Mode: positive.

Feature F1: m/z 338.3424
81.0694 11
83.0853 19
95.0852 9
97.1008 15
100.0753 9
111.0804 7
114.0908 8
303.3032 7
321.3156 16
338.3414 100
Mass differences fit NH3 to 321.3156, H2O + NH3 to 303.3032. Main product ions: 321.3156 C22H41O+, 97.1008 C7H13+, 83.0853 C6H11+, 81.0694 C6H9+. C22H44NO+; most likely C22H43NO as [M+H]+. No structure assigned. Class: Fatty Acyls. Confidence 0.93. RT = 17.7 min

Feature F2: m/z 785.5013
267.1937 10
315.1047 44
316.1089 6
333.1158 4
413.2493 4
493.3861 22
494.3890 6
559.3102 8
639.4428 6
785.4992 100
Mass differences fit C6H10O4 to 639.4428. Likely CCCCCCCCCCCC(CC(=O)O)OC(=O)CC(CCCCCCCCCCC)OC1OC(C)C(O)C(O)C1OC1OC(C)C(O)C(O)C1O or a close isomer (C40H74O13, [M+Na]+). Class: Fatty Acyls. Confidence 0.72. RT = 17.7 min.
Chance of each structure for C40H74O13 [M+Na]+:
  72% CCCCCCCCCCCC(CC(=O)O)OC(=O)CC(CCCCCCCCCCC)OC1OC(C)C(O)C(O)C1OC1OC(C)C(O)C(O)C1O
  28% not listed

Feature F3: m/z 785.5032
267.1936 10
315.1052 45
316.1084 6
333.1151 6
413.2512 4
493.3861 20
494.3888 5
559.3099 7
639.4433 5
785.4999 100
Mass differences fit C6H10O4 to 639.4433. Likely CCCCCCCCCCCC(CC(=O)O)OC(=O)CC(CCCCCCCCCCC)OC1OC(C)C(O)C(O)C1OC1OC(C)C(O)C(O)C1O or a close isomer (C40H74O13, [M+Na]+). Confidence 0.72. RT = 17.7 min.
Chance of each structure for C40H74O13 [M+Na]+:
  72% CCCCCCCCCCCC(CC(=O)O)OC(=O)CC(CCCCCCCCCCC)OC1OC(C)C(O)C(O)C1OC1OC(C)C(O)C(O)C1O
  28% not listed

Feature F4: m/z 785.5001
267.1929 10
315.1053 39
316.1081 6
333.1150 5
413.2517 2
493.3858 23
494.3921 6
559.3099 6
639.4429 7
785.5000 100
Mass differences fit C6H10O4 to 639.4429. Peaks explained: 315.1053 C12H20NaO8+, 267.1929 C14H28NaO3+. Likely CCCCCCCCCCCC(CC(=O)O)OC(=O)CC(CCCCCCCCCCC)OC1OC(C)C(O)C(O)C1OC1OC(C)C(O)C(O)C1O or a close isomer (C40H74O13, [M+Na]+). Confidence 0.72. RT = 17.7 min.
Chance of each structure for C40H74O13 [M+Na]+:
  72% CCCCCCCCCCCC(CC(=O)O)OC(=O)CC(CCCCCCCCCCC)OC1OC(C)C(O)C(O)C1OC1OC(C)C(O)C(O)C1O
  28% not listed

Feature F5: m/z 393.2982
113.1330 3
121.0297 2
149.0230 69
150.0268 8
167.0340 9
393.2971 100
C22H42NaO4+; most likely C22H42O4 as [M+Na]+. No structure assigned. RT = 17.8 min

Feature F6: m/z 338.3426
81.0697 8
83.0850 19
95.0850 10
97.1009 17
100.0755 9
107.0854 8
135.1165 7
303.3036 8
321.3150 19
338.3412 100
Mass differences fit NH3 to 321.3150, H2O + NH3 to 303.3036. C22H44NO+; most likely C22H43NO as [M+H]+. No structure assigned. Class: Fatty Acyls. Confidence 0.96. RT = 17.9 min

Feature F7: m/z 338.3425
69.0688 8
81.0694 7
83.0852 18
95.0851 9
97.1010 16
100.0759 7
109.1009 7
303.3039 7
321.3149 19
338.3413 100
Mass differences fit NH3 to 321.3149, H2O + NH3 to 303.3039. Peaks explained: 321.3149 C22H41O+, 83.0852 C6H11+. C22H44NO+; most likely C22H43NO as [M+H]+. No structure assigned. Confidence 0.95. RT = 17.9 min

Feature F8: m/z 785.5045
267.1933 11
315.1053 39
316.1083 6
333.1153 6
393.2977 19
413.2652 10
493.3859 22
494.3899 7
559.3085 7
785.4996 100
Assigned ions: 333.1153 C12H22NaO9+, 315.1053 C12H20NaO8+, 267.1933 C14H28NaO3+. Likely CCCCCCCCCCCC(CC(=O)O)OC(=O)CC(CCCCCCCCCCC)OC1OC(C)C(O)C(O)C1OC1OC(C)C(O)C(O)C1O or a close isomer (C40H74O13, [M+Na]+). Confidence 0.70. RT = 17.9 min.
Chance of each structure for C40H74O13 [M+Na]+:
  70% CCCCCCCCCCCC(CC(=O)O)OC(=O)CC(CCCCCCCCCCC)OC1OC(C)C(O)C(O)C1OC1OC(C)C(O)C(O)C1O
  30% not listed

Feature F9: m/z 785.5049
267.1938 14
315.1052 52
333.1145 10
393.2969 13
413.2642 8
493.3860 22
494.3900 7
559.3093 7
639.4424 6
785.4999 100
Mass differences fit C6H10O4 to 639.4424. Fragments: 393.2969 C22H42NaO4+, 315.1052 C12H20NaO8+. Likely CCCCCCCCCCCC(CC(=O)O)OC(=O)CC(CCCCCCCCCCC)OC1OC(C)C(O)C(O)C1OC1OC(C)C(O)C(O)C1O or a close isomer (C40H74O13, [M+Na]+). Confidence 0.71. RT = 18.0 min.
Chance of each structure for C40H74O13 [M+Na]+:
  71% CCCCCCCCCCCC(CC(=O)O)OC(=O)CC(CCCCCCCCCCC)OC1OC(C)C(O)C(O)C1OC1OC(C)C(O)C(O)C1O
  29% not listed

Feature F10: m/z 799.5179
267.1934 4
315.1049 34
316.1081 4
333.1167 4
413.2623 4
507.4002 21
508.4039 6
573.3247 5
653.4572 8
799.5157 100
Mass differences fit C6H10O4 to 653.4572. C41H76NaO13+; most likely C41H76O13 as [M+Na]+. No structure assigned. Confidence 0.81. RT = 18.0 min

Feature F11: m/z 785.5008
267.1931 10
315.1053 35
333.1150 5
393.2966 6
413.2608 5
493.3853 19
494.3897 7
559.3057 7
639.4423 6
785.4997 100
Mass differences fit C6H10O4 to 639.4423. Likely CCCCCCCCCCCC(CC(=O)O)OC(=O)CC(CCCCCCCCCCC)OC1OC(C)C(O)C(O)C1OC1OC(C)C(O)C(O)C1O or a close isomer (C40H74O13, [M+Na]+). Confidence 0.72. RT = 18.0 min.
Chance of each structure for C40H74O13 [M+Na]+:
  72% CCCCCCCCCCCC(CC(=O)O)OC(=O)CC(CCCCCCCCCCC)OC1OC(C)C(O)C(O)C1OC1OC(C)C(O)C(O)C1O
  28% not listed

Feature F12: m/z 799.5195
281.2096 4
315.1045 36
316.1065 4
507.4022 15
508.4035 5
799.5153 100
C41H76NaO13+; most likely C41H76O13 as [M+Na]+. No structure assigned. This scan alone may not settle the call. Confidence 0.75. RT = 18.0 min

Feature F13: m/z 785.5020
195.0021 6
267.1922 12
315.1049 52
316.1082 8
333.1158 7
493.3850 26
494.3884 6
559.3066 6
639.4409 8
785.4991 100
Mass differences fit C6H10O4 to 639.4409. Likely CCCCCCCCCCCC(CC(=O)O)OC(=O)CC(CCCCCCCCCCC)OC1OC(C)C(O)C(O)C1OC1OC(C)C(O)C(O)C1O or a close isomer (C40H74O13, [M+Na]+). Class: Fatty Acyls. Confidence 0.72. RT = 18.2 min.
Chance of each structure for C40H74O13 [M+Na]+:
  72% CCCCCCCCCCCC(CC(=O)O)OC(=O)CC(CCCCCCCCCCC)OC1OC(C)C(O)C(O)C1OC1OC(C)C(O)C(O)C1O
  28% not listed

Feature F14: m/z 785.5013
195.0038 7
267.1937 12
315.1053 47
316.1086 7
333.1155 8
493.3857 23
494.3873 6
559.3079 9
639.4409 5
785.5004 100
Mass differences fit C6H10O4 to 639.4409. Fragments: 639.4409 C34H64NaO9+, 333.1155 C12H22NaO9+, 315.1053 C12H20NaO8+. Likely CCCCCCCCCCCC(CC(=O)O)OC(=O)CC(CCCCCCCCCCC)OC1OC(C)C(O)C(O)C1OC1OC(C)C(O)C(O)C1O or a close isomer (C40H74O13, [M+Na]+). Confidence 0.72. RT = 18.2 min.
Chance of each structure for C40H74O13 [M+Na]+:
  72% CCCCCCCCCCCC(CC(=O)O)OC(=O)CC(CCCCCCCCCCC)OC1OC(C)C(O)C(O)C1OC1OC(C)C(O)C(O)C1O
  28% not listed

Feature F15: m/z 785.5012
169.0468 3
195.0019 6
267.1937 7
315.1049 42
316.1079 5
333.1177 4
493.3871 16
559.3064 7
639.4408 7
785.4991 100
Mass differences fit C6H10O4 to 639.4408. Likely CCCCCCCCCCCC(CC(=O)O)OC(=O)CC(CCCCCCCCCCC)OC1OC(C)C(O)C(O)C1OC1OC(C)C(O)C(O)C1O or a close isomer (C40H74O13, [M+Na]+). Class: Fatty Acyls. Confidence 0.72. RT = 18.2 min.
Chance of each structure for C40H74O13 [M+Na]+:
  72% CCCCCCCCCCCC(CC(=O)O)OC(=O)CC(CCCCCCCCCCC)OC1OC(C)C(O)C(O)C1OC1OC(C)C(O)C(O)C1O
  28% not listed

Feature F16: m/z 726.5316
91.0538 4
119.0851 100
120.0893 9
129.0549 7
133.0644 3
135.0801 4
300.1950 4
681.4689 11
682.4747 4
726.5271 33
Mass differences fit C2H7N to 681.4689. Small ions: 119.0851 C9H11+. RT = 20.2 min

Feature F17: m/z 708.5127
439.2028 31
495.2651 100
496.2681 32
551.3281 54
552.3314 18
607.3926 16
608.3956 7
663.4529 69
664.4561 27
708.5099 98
Mass differences fit C2H7N to 663.4529. Formula candidates: C37H76NO7P2+ 0.19. RT = 22.3 min

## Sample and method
Species: Burkholderia thailandensis
MS platform: impact II
Study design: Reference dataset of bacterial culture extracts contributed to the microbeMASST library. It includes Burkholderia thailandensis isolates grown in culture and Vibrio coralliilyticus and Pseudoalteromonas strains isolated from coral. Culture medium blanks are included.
Material: bacterial culture extract
Extract: ethyl acetate (100%)
Keywords: microbeMAAST, Burkholderia, Virbrio
Repository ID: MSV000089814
